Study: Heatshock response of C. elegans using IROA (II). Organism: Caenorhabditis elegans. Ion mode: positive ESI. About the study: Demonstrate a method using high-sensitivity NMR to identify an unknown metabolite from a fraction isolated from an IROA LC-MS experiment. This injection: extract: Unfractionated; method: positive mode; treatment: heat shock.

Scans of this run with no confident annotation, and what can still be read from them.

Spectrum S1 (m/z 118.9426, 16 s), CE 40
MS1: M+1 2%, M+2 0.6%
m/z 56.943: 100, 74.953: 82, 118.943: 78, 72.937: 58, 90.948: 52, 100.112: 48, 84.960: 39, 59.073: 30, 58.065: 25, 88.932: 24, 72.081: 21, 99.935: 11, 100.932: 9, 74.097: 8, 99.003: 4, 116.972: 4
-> Reads as inorganic or metal-containing ion. (p = 0.80)

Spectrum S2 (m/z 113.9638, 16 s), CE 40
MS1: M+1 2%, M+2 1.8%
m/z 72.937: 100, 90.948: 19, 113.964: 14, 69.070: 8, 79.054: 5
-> Reads as iron adduct ion (FeC2H4NO+). (p = 0.97)

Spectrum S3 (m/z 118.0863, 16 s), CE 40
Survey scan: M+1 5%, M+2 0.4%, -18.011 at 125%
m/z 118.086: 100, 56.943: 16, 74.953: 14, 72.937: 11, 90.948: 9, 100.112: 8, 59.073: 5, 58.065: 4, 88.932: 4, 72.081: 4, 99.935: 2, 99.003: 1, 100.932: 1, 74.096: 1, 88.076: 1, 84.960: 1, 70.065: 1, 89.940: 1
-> Reads as inorganic or metal-containing ion. (p = 0.80)
